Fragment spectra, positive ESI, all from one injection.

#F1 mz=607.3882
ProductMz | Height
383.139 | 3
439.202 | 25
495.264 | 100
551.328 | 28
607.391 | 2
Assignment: Likely formula C38H55O4P ([M+H]+, ion C38H56O4P+). (p = 0.88). RT 3550 s.
Peak formulas, by exact mass: m/z 439.202 C26H32O4P+; m/z 495.264 C30H40O4P+; m/z 551.328 C34H48O4P+ (C4H8 lost); m/z 607.391 C38H56O4P+ (precursor)
Ranked candidates for C38H55O4P [M+H]+: CC(C)(C)c1ccc(OP(=O)(Oc2ccc(C(C)(C)C)cc2C(C)(C)C)Oc2ccc(C(C)(C)C)cc2C(C)(C)C)cc1 (in silico): 0.16; (2-tert-butylphenyl) bis(2,4-ditert-butylphenyl) phosphate, CC(C)(C)c1ccc(OP(=O)(Oc2ccccc2C(C)(C)C)Oc2ccc(C(C)(C)C)cc2C(C)(C)C)c(C(C)(C)C)c1: 0.04; none of these: 0.80

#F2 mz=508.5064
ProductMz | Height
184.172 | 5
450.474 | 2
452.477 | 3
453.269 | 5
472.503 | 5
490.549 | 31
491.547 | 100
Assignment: Best ion formula, uncertain: C33H66NO2+. A better scan would help confirm this. RT 3524 s.

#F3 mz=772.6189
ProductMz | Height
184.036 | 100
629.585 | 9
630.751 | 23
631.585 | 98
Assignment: Best ion formula, uncertain: C44H87NO7P+. A better scan would help confirm this. RT 3535 s.

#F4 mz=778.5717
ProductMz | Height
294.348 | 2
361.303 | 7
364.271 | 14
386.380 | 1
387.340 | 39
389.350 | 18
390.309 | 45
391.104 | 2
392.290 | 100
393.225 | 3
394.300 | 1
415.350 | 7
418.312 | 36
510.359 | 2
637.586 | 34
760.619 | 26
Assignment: Best ion formula, uncertain: C45H81NO7P+. RT 3520 s.

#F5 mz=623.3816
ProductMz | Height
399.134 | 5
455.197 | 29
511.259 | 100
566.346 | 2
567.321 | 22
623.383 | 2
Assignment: Mass differences fit C4H8 to 567.321. Formula candidates: C40H51N2O4+ 0.09. RT 3546 s.

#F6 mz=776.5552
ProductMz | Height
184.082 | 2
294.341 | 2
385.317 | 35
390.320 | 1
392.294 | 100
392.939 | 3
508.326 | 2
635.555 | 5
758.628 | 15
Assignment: Best ion formula, uncertain: C45H79NO7P+. (p = 0.75). RT 3493 s.
Peak formulas, by exact mass: m/z 392.294 C27H38NO+

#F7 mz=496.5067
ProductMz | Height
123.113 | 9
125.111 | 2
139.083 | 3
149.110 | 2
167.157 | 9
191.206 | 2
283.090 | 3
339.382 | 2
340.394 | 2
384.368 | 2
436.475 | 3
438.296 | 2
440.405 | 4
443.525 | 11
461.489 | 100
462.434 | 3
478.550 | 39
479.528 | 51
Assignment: Best ion formula, uncertain: C32H66NO2+. A better scan would help confirm this. Some main peaks are unassigned, so the spectrum may be mixed. RT 3492 s.

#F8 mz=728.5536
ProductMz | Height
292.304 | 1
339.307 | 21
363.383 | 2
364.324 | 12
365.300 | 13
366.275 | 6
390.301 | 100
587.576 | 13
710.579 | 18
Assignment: A weak lead: PE 36:1, C41H80NO8P, [M+H-H2O]+. A better scan would help confirm this. (p = 0.54). RT 3494 s.
Peak formulas, by exact mass: m/z 366.275 C18H41NO4P+; m/z 390.301 C24H40NO3+; m/z 587.576 C40H75O2+

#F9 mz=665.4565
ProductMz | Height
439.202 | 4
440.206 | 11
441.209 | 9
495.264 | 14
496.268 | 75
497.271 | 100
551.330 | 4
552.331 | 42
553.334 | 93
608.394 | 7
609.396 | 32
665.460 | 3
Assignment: Best ion formula, uncertain: C42H64O4P+. What was isolated is the M+2 isotope of that ion. RT 3549 s.

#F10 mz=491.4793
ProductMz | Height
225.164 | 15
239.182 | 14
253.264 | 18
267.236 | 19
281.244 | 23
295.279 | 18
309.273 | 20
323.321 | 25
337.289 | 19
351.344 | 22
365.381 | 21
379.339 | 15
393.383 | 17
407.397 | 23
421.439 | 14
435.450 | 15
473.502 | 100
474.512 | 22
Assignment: Best ion formula, uncertain: C33H63O2+. A better scan would help confirm this. Some main peaks are unassigned, so the spectrum may be mixed. RT 3499 s.

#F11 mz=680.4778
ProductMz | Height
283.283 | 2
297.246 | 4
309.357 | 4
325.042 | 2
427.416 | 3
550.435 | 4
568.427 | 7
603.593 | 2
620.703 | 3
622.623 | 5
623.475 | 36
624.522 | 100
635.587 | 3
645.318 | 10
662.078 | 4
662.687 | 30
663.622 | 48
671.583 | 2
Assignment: Best ion formula, uncertain: C42H67NO4P+. This ion alone may not settle the call. Some main peaks are unassigned, so the spectrum may be mixed. RT 3544 s.

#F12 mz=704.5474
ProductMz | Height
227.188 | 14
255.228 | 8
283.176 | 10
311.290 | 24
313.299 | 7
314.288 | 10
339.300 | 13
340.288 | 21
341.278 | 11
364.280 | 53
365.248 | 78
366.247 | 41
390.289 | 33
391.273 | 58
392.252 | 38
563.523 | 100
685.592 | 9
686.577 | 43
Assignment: Best ion formula, uncertain: C39H77NO7P+. What was isolated is the M+2 isotope of that ion. RT 3491 s.

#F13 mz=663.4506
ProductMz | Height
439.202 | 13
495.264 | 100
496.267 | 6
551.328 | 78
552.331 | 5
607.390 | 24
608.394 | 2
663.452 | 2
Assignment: [M+H]+ of C42H63O4P, probably Tris(2,4-di-tert-butylphenyl)phosphate, CC(C)(C)c1ccc(OP(=O)(Oc2ccc(C(C)(C)C)cc2C(C)(C)C)Oc2ccc(C(C)(C)C)cc2C(C)(C)C)c(C(C)(C)C)c1. Likely class: Organic phosphoric acids and derivatives. (p = 0.83). RT 3542 s.
Peak formulas, by exact mass: m/z 439.202 C26H32O4P+; m/z 495.264 C30H40O4P+; m/z 551.328 C34H48O4P+; m/z 607.390 C38H56O4P+ (C4H8 lost); m/z 663.452 C42H64O4P+ (precursor)
Ranked candidates for C42H63O4P [M+H]+: Tris(2,4-di-tert-butylphenyl)phosphate, CC(C)(C)c1ccc(OP(=O)(Oc2ccc(C(C)(C)C)cc2C(C)(C)C)Oc2ccc(C(C)(C)C)cc2C(C)(C)C)c(C(C)(C)C)c1: 0.83; none of these: 0.17

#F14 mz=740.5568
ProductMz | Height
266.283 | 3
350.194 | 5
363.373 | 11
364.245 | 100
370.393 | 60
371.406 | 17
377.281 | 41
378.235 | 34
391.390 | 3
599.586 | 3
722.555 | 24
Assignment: Best ion formula, uncertain: C42H79NO7P+. (p = 0.85). RT 3523 s.
Peak formulas, by exact mass: m/z 364.245 C21H34NO4+

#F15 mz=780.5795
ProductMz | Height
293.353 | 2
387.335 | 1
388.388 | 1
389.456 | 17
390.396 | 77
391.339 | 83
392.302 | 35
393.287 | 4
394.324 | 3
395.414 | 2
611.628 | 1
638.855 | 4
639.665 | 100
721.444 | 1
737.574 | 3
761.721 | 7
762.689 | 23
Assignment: Best ion formula, uncertain: C45H81NO7P+. What was isolated is the M+2 isotope of that ion. RT 3497 s.

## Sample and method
Sample origin: Homo sapiens
Instrument: LTQ Orbitrap Velos
Preparation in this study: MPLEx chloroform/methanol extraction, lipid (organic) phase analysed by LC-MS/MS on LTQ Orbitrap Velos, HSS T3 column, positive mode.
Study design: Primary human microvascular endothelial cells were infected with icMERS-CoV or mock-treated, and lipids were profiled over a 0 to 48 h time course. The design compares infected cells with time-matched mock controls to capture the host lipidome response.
This injection: material: primary human microvascular endothelial cells; treatment: mock infection; method: lipidomics, positive mode, HSS T3 column, LTQ Orbitrap Velos; time: 12 h; extract: MPLEx chloroform phase (lipids)
Data set: Primary human microvascular endothelial cells lipidome response to an icMERS (GNPS)
Accession: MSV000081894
